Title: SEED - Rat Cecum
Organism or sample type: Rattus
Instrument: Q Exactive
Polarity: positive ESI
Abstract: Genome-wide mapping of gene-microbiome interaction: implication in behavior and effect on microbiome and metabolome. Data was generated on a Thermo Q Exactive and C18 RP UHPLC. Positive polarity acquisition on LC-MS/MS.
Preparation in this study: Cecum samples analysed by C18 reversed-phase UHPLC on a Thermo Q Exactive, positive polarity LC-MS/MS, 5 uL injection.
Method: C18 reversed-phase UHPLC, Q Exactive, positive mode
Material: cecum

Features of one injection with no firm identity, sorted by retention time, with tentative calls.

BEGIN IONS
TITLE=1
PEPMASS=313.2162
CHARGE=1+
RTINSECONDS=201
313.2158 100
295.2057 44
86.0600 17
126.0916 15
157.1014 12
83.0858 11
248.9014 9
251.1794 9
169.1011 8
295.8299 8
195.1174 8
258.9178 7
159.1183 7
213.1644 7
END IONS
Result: Likely formula C21H28O2 ([M+H]+, ion C21H29O2+).
Peak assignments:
313.2158 = C21H29O2+ precursor
295.2057 = C21H27O+ loss of H2O
251.1794 = C19H23+ loss of C2H6O2
213.1644 = C16H21+ loss of C5H8O2
195.1174 = C15H15+ loss of C6H14O2
169.1011 = C13H13+ loss of C8H16O2
157.1014 = C12H13+ loss of C9H16O2
83.0858 = C6H11+
Ranked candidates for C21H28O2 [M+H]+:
dydrogesterone, CC(=O)C1CCC2C3C=CC4=CC(=O)CCC4(C)C3CCC12C (34%)
C#CC1(O)CCC2C3CCC(=C)C4(CCCC4=O)C3CCC21C (3%)
none of these (63%)

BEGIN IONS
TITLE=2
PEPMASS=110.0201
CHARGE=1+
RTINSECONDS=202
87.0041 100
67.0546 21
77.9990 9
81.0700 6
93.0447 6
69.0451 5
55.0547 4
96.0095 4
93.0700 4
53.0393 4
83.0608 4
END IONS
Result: Reads as magnesium adduct ion (MgC2H4N3O+). This scan alone may not settle the call.

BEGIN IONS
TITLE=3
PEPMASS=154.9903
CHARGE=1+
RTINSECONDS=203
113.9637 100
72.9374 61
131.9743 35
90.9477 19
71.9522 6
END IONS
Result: Likely inorganic or metal-containing ion.
